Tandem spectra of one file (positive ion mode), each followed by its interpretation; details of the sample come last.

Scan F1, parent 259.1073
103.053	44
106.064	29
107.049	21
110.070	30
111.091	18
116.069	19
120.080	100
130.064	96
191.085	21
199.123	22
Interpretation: Tentative composition C14H15N2O3+. This scan alone may not settle the call. (p = 0.62). Eluted at 3.6 min.
Peak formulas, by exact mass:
- m/z 103.053 C8H7+
- m/z 106.064 C7H8N+
- m/z 107.049 C7H7O+
- m/z 111.091 C6H11N2+
- m/z 116.069 C5H10NO2+
- m/z 120.080 C8H10N+
- m/z 130.064 C9H8N+

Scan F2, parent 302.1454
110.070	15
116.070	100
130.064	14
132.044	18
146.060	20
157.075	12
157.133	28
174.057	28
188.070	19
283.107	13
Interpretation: Small ions: 116.070 C5H10NO2+. Eluted at 4.2 min.

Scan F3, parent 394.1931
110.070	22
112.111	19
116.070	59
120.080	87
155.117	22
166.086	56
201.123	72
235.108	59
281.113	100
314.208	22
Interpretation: Tentative composition C19H28N3O6+. (p = 0.54). Eluted at 4.4 min.
Peak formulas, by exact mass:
- m/z 110.070 C5H8N3+
- m/z 112.111 C7H14N+
- m/z 116.070 C5H10NO2+
- m/z 120.080 C8H10N+
- m/z 155.117 C8H15N2O+
- m/z 166.086 C9H12NO2+
- m/z 201.123 C9H17N2O3+
- m/z 235.108 C12H15N2O3+

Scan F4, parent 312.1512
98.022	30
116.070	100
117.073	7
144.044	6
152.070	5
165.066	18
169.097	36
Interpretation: Ion C14H22N3O5+, likely [M+H]+ of C14H21N3O5; structure open. (p = 0.75). Eluted at 4.3 min.
Peak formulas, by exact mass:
- m/z 98.022 C4H4NO2+
- m/z 116.070 C5H10NO2+
- m/z 144.044 C9H6NO+
- m/z 152.070 C8H10NO2+
- m/z 165.066 C8H9N2O2+
- m/z 169.097 C8H13N2O2+

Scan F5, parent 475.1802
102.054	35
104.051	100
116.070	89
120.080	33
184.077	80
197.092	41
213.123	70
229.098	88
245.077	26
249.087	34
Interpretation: Small ions: 116.070 C5H10NO2+, 102.054 C4H8NO2+. Eluted at 4.3 min.

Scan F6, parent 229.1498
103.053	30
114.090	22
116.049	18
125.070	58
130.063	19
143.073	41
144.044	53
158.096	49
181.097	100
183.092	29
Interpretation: Unassigned. Eluted at 3.7 min.

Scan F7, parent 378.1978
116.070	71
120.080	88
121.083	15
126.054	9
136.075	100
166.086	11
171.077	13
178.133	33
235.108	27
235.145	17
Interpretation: [M+H]+ of C19H27N3O5; a weak lead is Tyr-Val-Pro, CC(C)C(NC(=O)C(N)Cc1ccc(O)cc1)C(=O)N1CCCC1C(=O)O or something close to it. (p = 0.51). Eluted at 4.4 min.
Ranked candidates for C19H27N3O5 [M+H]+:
- Tyr-Val-Pro, CC(C)C(NC(=O)C(N)Cc1ccc(O)cc1)C(=O)N1CCCC1C(=O)O, p=0.17
- Val-Tyr-Pro, CC(C)C(N)C(=O)NC(Cc1ccc(O)cc1)C(=O)N1CCCC1C(=O)O, p=0.05
- other, p=0.78
Peak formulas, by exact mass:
- m/z 116.070 C5H10NO2+
- m/z 120.080 C8H10N+
- m/z 126.054 C6H8NO2+
- m/z 136.075 C8H10NO+
- m/z 166.086 C9H12NO2+
- m/z 171.077 C7H11N2O3+
- m/z 178.133 C10H16N3+

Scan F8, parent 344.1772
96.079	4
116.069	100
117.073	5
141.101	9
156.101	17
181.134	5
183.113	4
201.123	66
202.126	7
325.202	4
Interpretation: Ion C15H26N3O6+, likely [M+H]+ of C15H25N3O6; structure open. (p = 0.85). Eluted at 3.8 min.
Ranked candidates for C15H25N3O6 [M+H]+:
- Asp-Ile-Pro, CCC(C)C(NC(=O)C(N)CC(=O)O)C(=O)N1CCCC1C(=O)O, p=0.28
- Asp-Leu-Pro, CC(C)CC(NC(=O)C(N)CC(=O)O)C(=O)N1CCCC1C(=O)O, p=0.05
- other, p=0.67
Peak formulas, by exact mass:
- m/z 96.079 C6H10N+
- m/z 116.069 C5H10NO2+
- m/z 141.101 C7H13N2O+
- m/z 156.101 C8H14NO2+
- m/z 181.134 C10H17N2O+
- m/z 183.113 C9H15N2O2+
- m/z 201.123 C9H17N2O3+

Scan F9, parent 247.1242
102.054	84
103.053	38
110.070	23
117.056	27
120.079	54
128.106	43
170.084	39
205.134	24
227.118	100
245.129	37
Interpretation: Losses from the precursor: HF to 227.118. Eluted at 3.9 min.

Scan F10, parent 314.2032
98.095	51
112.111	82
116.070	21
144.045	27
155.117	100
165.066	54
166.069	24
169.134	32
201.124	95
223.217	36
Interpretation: The ion is C15H28N3O4+. This scan alone may not settle the call. (p = 0.95). Eluted at 4.4 min.
Peak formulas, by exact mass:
- m/z 98.095 C6H12N+
- m/z 112.111 C7H14N+
- m/z 116.070 C5H10NO2+
- m/z 144.045 C9H6NO+
- m/z 155.117 C8H15N2O+
- m/z 165.066 C8H9N2O2+
- m/z 169.134 C9H17N2O+
- m/z 201.124 C9H17N2O3+
- m/z 223.217 C14H27N2+

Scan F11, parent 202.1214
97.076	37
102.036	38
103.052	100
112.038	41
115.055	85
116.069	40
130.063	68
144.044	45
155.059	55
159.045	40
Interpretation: Tentative composition C13H16NO+. Some main peaks are unassigned, so the spectrum may be mixed. Eluted at 3.8 min.

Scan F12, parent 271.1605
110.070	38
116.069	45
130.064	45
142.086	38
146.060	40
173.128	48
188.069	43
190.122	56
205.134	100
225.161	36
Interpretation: Small ions: 116.069 C5H10NO2+. Formula candidates: C13H23N2O4+, score 0.09. Eluted at 3.9 min.

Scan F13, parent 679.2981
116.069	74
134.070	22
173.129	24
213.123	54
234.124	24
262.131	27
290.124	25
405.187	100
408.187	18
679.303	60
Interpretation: Tentative composition C29H43N8O11+. (p = 0.51). Eluted at 3.8 min.
Peak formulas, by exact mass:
- m/z 116.069 C5H10NO2+
- m/z 134.070 C7H8N3+
- m/z 173.129 C8H17N2O2+
- m/z 213.123 C10H17N2O3+
- m/z 262.131 C17H16N3+
- m/z 679.303 C29H43N8O11+ precursor

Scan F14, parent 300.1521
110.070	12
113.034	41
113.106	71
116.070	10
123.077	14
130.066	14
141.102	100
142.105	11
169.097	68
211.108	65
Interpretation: Tentative composition C13H22N3O5+. This scan alone may not settle the call. (p = 0.58). Eluted at 3.6 min.
Peak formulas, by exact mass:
- m/z 110.070 C5H8N3+
- m/z 113.034 C4H5N2O2+
- m/z 113.106 C6H13N2+
- m/z 116.070 C5H10NO2+
- m/z 123.077 C3H11N2O3+
- m/z 130.066 C9H8N+
- m/z 141.102 C7H13N2O+
- m/z 169.097 C8H13N2O2+
- m/z 211.108 C10H15N2O3+

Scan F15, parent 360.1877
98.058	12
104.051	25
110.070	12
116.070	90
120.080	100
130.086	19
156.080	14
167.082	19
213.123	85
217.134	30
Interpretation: [M+H]+ of C19H25N3O4; probably Phe-Pro-Pro, NC(Cc1ccccc1)C(=O)N1CCCC1C(=O)N1CCCC1C(=O)O or a near isomer. (p = 0.74). Eluted at 4.3 min.
Ranked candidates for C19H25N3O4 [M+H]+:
- Phe-Pro-Pro, NC(Cc1ccccc1)C(=O)N1CCCC1C(=O)N1CCCC1C(=O)O, p=0.74
- Pro-Phe-Pro, O=C(NC(Cc1ccccc1)C(=O)N1CCCC1C(=O)O)C1CCCN1, p=0.04
- other, p=0.22
Peak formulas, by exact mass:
- m/z 98.058 C5H8NO+
- m/z 110.070 C5H8N3+
- m/z 116.070 C5H10NO2+
- m/z 120.080 C8H10N+
- m/z 130.086 C6H12NO2+
- m/z 156.080 C11H10N+
- m/z 167.082 C8H11N2O2+
- m/z 213.123 C10H17N2O3+
- m/z 217.134 C13H17N2O+

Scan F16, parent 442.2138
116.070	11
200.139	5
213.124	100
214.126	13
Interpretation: Small ions: 116.070 C5H10NO2+. Formula candidates: C24H32N3O3S+, score 0.22. Eluted at 4.1 min.

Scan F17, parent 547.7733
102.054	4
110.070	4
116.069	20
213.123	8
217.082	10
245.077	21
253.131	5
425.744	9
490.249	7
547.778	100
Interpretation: Small ions: 116.069 C5H10NO2+, 102.054 C4H8NO2+. Eluted at 4.1 min.

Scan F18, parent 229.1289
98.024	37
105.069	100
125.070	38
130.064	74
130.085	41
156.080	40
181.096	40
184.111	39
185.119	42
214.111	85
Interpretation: Small ions: 98.024 C4H4NO2+. Eluted at 4.4 min.

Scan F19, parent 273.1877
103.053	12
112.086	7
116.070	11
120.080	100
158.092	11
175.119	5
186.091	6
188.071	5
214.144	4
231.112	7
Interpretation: Formula candidates: C12H25N4O3+, score 0.36. Eluted at 3.7 min.

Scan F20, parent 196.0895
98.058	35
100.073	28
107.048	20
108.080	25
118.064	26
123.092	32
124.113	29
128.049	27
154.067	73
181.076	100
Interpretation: Small ions: 123.092 C7H11N2+. Eluted at 3.9 min.

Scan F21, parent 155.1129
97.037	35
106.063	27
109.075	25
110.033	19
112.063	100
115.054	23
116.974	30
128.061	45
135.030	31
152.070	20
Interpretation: No annotation. Eluted at 4.0 min.

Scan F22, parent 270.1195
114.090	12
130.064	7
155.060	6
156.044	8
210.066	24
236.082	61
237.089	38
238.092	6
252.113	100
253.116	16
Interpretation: Likely calcium adduct ion: CaC12H24NOS+. (p = 0.75). Eluted at 4.4 min.

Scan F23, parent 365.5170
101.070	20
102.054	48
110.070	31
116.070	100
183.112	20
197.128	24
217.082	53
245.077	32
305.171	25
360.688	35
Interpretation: Small ions: 116.070 C5H10NO2+, 102.054 C4H8NO2+, 101.070 C4H9N2O+. Eluted at 4.0 min.

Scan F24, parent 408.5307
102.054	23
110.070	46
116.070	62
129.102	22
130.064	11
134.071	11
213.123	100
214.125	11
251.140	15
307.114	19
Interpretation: Small ions: 116.070 C5H10NO2+, 102.054 C4H8NO2+. Eluted at 4.0 min.

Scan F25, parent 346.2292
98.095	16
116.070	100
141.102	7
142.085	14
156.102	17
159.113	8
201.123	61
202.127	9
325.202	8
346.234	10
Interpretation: Small ions: 116.070 C5H10NO2+, 98.095 C6H12N+. Eluted at 3.7 min.

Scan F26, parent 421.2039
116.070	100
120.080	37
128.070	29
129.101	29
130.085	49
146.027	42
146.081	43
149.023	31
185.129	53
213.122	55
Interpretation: Small ions: 116.070 C5H10NO2+. Eluted at 3.6 min.

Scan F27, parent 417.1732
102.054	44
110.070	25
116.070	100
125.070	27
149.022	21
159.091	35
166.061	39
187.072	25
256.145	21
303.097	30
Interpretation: Tentative composition C20H25N4O6+. (p = 0.56). Eluted at 3.9 min.
Peak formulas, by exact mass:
- m/z 102.054 C4H8NO2+
- m/z 110.070 C5H8N3+
- m/z 116.070 C5H10NO2+
- m/z 125.070 C6H9N2O+
- m/z 149.022 C8H5O3+
- m/z 159.091 C10H11N2+
- m/z 187.072 C7H11N2O4+
- m/z 256.145 C15H18N3O+
- m/z 303.097 C15H15N2O5+

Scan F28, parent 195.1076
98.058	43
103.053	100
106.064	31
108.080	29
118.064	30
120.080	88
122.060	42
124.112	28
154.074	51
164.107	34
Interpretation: Small ions: 124.112 C8H14N+. Eluted at 4.2 min.

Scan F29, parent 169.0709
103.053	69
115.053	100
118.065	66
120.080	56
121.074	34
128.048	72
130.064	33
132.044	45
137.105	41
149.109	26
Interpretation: No confident match or formula. Eluted at 4.0 min.

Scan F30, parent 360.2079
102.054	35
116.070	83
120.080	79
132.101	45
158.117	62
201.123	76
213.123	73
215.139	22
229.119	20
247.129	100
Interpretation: Small ions: 116.070 C5H10NO2+, 102.054 C4H8NO2+. Eluted at 4.1 min.

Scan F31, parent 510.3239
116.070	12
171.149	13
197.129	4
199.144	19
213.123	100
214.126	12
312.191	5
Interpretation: [M+H]+ of C25H43N5O6; probably CC(C)C(N)C(=O)NC(C(=O)NC(C(=O)N1CCCC1C(=O)N1CCCC1C(=O)O)C(C)C)C(C)C or a near isomer. Likely class: Polypeptides. (p = 0.78). Eluted at 4.1 min.
Ranked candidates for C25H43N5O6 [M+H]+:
- CC(C)C(N)C(=O)NC(C(=O)NC(C(=O)N1CCCC1C(=O)N1CCCC1C(=O)O)C(C)C)C(C)C, p=0.78
- other, p=0.22
Peak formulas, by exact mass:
- m/z 116.070 C5H10NO2+
- m/z 171.149 C9H19N2O+
- m/z 197.129 C10H17N2O2+
- m/z 199.144 C10H19N2O2+
- m/z 213.123 C10H17N2O3+
- m/z 312.191 C15H26N3O4+

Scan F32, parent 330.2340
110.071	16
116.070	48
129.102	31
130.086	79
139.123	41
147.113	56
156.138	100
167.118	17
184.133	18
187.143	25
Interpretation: Tentative composition C16H32N3O4+. (p = 0.63). Eluted at 4.1 min.
Peak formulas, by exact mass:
- m/z 110.071 C5H8N3+
- m/z 116.070 C5H10NO2+
- m/z 130.086 C6H12NO2+
- m/z 139.123 C8H15N2+
- m/z 147.113 C6H15N2O2+
- m/z 156.138 C9H18NO+
- m/z 167.118 C9H15N2O+
- m/z 184.133 C10H18NO2+
- m/z 187.143 C9H19N2O2+

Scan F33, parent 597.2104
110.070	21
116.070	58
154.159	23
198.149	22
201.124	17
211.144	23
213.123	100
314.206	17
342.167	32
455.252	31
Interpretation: Small ions: 154.159 C10H20N+, 116.070 C5H10NO2+. Eluted at 4.4 min.

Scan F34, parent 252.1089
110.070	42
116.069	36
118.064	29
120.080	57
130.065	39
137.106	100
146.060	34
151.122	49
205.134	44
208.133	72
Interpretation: Small ions: 116.069 C5H10NO2+. Eluted at 4.4 min.

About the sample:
Organism or sample type: Photorhabdus or Xenorhabdus
Acquired on: impact
Preparation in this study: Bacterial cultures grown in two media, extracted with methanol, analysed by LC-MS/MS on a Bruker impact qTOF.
Method: Bruker impact qTOF LC-MS/MS
Extract: methanol
Material: bacterial culture extract
Project: PhotoXeno Thai screen
